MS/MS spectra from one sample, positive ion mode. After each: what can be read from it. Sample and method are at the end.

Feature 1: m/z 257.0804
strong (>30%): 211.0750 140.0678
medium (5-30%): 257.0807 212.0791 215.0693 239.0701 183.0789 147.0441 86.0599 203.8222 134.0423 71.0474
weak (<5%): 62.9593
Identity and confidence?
Composition C15H13O4+; not identified further. This scan alone may not settle the call. (p = 0.95). tR 176 s.
Peaks:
- 257.0807 precursor
- 239.0701 C15H11O3+
- 215.0693 C13H11O3+
- 211.0750 C14H11O2+
- 147.0441 C9H7O2+
Chance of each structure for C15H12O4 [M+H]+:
- 0.09 isoliquiritigenin, O=C(C=Cc1ccc(O)cc1)c1ccc(O)cc1O
- 0.06 Demethyl medicarpin, Oc1ccc2c(c1)OC1c3ccc(O)cc3OCC21
- 0.03 Liquiritigenin, O=C1CC(c2ccc(O)cc2)Oc2cc(O)ccc21
- 0.82 something else

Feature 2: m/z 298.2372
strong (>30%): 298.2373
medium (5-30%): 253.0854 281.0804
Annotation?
Ion formula probably C17H32NO3+. This scan alone may not settle the call. tR 176 s.

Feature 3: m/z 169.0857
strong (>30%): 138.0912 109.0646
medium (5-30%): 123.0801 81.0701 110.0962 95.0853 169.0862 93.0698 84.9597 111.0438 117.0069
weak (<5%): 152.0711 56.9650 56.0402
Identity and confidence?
C9H13O3+; most likely C9H12O3 as [M+H]+. No structure assigned. Some main peaks are unassigned, so the spectrum may be mixed. tR 179 s.

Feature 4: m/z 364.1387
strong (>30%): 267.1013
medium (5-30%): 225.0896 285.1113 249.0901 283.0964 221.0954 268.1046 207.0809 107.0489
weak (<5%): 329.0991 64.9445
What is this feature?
C18H22NO7+; most likely C18H18O7 as [M+NH4]+. No structure assigned. This scan alone may not settle the call. (p = 0.88). tR 180 s.
Peaks:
- 285.1113 C17H17O4+
- 283.0964 C17H15O4+
- 267.1013 C17H15O3+
- 249.0901 C17H13O2+
- 221.0954 C16H13O+
- 207.0809 C15H11O+
- 107.0489 C7H7O+
Chance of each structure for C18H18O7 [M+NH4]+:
- 0.10 Inumakilactone B, C=CC1OC(=O)C=C2C3(C)C4OC4C(O)C4(C)C(=O)OC(C43)C3OC213
- 0.03 Icacenone, O=C1CC2C(CC3OC(=O)C4C3C23COC4(O)C(O)C3)c2occc21
- 0.03 O=C(O)CCCC1=C(CCCC(=O)O)C(=O)c2c(O)cccc2C1=O
- 0.84 something else

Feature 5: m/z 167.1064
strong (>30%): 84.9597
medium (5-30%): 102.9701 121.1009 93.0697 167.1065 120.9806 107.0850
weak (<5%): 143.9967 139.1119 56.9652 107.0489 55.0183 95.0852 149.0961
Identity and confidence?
Composition C10H15O2+; not identified further. Some main peaks are unassigned, so the spectrum may be mixed. tR 181 s.

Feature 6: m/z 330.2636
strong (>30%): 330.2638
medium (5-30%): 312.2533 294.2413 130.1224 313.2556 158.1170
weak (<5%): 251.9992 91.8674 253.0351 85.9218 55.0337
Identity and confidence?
Composition C18H36NO4+; not identified further. tR 182 s.

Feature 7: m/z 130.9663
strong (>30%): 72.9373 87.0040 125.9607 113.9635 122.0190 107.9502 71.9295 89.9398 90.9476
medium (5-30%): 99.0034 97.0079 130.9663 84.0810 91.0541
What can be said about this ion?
Likely iron adduct ion: FeC2H5NO2+. (p = 0.97). tR 183 s.

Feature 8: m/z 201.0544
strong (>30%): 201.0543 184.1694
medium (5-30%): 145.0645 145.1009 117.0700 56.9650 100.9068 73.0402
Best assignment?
Ion formula probably C12H9O3+. tR 184 s.

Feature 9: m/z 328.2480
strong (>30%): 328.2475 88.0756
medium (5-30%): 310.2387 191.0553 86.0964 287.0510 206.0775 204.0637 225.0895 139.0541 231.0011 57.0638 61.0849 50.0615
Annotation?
Ion formula probably C18H34NO4+. tR 184 s.

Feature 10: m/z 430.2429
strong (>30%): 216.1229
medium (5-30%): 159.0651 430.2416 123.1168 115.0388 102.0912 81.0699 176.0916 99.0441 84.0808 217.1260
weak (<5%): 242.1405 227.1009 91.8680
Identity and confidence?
[M+H]+ of C21H35NO8, probably COC(=O)CCC(=O)OCCN1C(C)(C)CC(OC(=O)CCC(=O)OC)CC1(C)C. Likely class: Carboxylic acids and derivatives. (p = 0.78). tR 186 s.
Peaks:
- 430.2416 precursor
- 216.1229 C10H18NO4+
- 176.0916 C7H14NO4+
- 159.0651 C7H11O4+ (*CCOC(=O)CCC(=O)OC)
- 123.1168 C9H15+
- 115.0388 C5H7O3+ (*C(=O)CCC(=O)OC)
- 102.0912 C5H12NO+
- 99.0441 C5H7O2+
- 84.0808 C5H10N+ tetrahydropyridinium (piperidine type)
- 81.0699 C6H9+
Chance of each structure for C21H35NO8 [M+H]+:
- 0.78 COC(=O)CCC(=O)OCCN1C(C)(C)CC(OC(=O)CCC(=O)OC)CC1(C)C
- 0.22 something else

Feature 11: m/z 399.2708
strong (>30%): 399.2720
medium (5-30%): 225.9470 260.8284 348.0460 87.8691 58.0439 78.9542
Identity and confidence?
Ion formula probably C20H40NaO6+. This scan alone may not settle the call. tR 188 s.

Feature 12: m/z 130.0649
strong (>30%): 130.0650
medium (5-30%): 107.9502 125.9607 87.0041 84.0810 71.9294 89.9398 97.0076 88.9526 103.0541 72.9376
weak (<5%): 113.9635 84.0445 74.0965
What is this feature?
Ion formula probably C9H8N+. Some main peaks are unassigned, so the spectrum may be mixed. tR 188 s.

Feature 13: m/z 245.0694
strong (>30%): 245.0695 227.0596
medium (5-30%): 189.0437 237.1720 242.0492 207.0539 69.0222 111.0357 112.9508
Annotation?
Likely metal adduct ion. (p = 0.66). tR 189 s.

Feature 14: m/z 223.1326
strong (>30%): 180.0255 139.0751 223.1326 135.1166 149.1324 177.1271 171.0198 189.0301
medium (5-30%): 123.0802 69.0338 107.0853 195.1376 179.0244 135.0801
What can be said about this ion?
Composition C13H19O3+; not identified further. (p = 1.00). tR 189 s.
Peaks:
- 223.1326 precursor
- 195.1376 C12H19O2+
- 177.1271 C12H17O+
- 149.1324 C11H17+
- 139.0751 C8H11O2+
- 135.1166 C10H15+
- 135.0801 C9H11O+
- 123.0802 C8H11O+
- 107.0853 C8H11+
- 69.0338 C4H5O+

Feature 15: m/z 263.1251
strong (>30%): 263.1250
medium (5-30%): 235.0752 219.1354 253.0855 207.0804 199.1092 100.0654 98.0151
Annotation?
Ion formula probably C13H20NaO4+. This scan alone may not settle the call. tR 190 s.

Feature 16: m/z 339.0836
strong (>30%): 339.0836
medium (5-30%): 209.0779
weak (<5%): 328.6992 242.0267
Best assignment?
Ion formula probably C17H16NaO6+. This scan alone may not settle the call. tR 191 s.

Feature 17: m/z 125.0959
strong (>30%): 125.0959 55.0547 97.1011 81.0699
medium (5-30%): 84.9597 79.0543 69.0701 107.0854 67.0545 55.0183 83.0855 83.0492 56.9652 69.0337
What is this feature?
C8H13O+; most likely C8H12O as [M+H]+. No structure assigned. (p = 0.79). tR 192 s.
Peaks:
- 125.0959 precursor
- 107.0854 C8H11+
- 97.1011 C7H13+
- 83.0855 C6H11+
- 83.0492 C5H7O+
- 81.0699 C6H9+
- 79.0543 C6H7+
- 69.0701 C5H9+
- 69.0337 C4H5O+
- 67.0545 C5H7+
- 55.0547 C4H7+
- 55.0183 C3H3O+

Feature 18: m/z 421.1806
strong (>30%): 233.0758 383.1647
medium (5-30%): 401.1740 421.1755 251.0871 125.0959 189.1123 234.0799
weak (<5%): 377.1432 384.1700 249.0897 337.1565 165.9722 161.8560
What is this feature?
Precursor loses HF to 401.1740. Fragments with one fitting formula: 125.0959 C8H13O+. tR 192 s.

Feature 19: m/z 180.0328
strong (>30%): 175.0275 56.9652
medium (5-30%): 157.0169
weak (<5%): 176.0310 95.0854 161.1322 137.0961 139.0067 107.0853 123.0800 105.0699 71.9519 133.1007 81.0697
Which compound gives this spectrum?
Likely calcium adduct ion: CaC7H10NO2+. (p = 0.60). tR 193 s.

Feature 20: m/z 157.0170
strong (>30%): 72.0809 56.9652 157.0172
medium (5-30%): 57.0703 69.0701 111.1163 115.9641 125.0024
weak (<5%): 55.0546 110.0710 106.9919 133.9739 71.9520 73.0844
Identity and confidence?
Likely inorganic or metal-containing ion. This scan alone may not settle the call. (p = 0.78). tR 194 s.

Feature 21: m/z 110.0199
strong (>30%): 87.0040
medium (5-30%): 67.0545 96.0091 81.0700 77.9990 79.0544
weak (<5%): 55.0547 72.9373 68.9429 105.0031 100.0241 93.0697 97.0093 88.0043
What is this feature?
Likely magnesium adduct ion: MgC2H4N3O+. This scan alone may not settle the call. (p = 0.90). tR 196 s.

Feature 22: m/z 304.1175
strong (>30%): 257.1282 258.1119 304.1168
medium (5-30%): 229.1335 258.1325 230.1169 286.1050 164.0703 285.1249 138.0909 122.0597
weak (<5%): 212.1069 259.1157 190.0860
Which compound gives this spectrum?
Precursor loses CH2O2 to 258.1119, C2H2O3 to 230.1169. Fragments with one fitting formula: 138.0909 C8H12NO+, 122.0597 C7H8NO+. tR 200 s.

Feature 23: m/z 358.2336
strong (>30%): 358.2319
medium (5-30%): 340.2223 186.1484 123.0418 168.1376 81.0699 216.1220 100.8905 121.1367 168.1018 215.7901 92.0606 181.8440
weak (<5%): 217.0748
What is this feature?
Ion formula probably C17H32N3O5+. This scan alone may not settle the call. (p = 0.79). tR 200 s.
Peaks:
- 358.2319 precursor
- 340.2223 C17H30N3O4+
- 216.1220 C10H18NO4+
- 186.1484 C10H20NO2+
- 168.1376 C10H18NO+
- 168.1018 C9H14NO2+
- 123.0418 C5H5N3O+•
- 81.0699 C6H9+

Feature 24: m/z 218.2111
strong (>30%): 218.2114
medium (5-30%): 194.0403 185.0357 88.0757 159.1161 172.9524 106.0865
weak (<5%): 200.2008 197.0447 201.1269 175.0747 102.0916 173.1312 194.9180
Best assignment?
Ion formula probably C12H28NO2+. tR 201 s.

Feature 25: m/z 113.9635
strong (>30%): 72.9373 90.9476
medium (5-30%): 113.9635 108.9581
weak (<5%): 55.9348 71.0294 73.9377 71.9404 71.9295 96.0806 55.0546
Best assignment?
Likely iron adduct ion: FeC2H4NO+. (p = 0.97). tR 201 s.

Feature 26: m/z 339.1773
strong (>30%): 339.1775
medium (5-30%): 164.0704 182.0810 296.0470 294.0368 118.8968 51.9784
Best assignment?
Ion formula probably C16H28NaO6+. This scan alone may not settle the call. tR 203 s.

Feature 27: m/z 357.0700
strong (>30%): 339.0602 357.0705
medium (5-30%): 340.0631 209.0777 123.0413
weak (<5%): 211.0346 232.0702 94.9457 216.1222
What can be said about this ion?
Precursor loses H2O to 339.0602. tR 204 s.

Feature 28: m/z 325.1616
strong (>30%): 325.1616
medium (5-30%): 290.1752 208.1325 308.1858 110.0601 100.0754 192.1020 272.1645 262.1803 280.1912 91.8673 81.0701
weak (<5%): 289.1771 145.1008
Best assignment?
Ion formula probably C15H26NaO6+. This scan alone may not settle the call. tR 204 s.

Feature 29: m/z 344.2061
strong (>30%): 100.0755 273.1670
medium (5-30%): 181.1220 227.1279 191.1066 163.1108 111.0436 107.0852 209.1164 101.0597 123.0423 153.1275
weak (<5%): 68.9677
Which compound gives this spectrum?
Ion formula probably C17H30NO6+. (p = 0.79). tR 206 s.
Peaks:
- 227.1279 C12H19O4+
- 209.1164 C12H17O3+
- 181.1220 C11H17O2+
- 163.1108 C11H15O+
- 153.1275 C10H17O+
- 111.0436 C6H7O2+
- 107.0852 C8H11+
- 101.0597 C5H9O2+
- 100.0755 C5H10NO+

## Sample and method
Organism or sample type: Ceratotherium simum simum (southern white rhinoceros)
MS platform: Q Exactive
Method: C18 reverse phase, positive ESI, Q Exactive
Latitude and longitude as deposited: 32.88 N, 117.23 W
Health: healthy
Setting: zoo
Material: feces
Extract: methanol-water (1:1)
Sex: female
Study: SD Zoo - Rhino fecal samples 2019
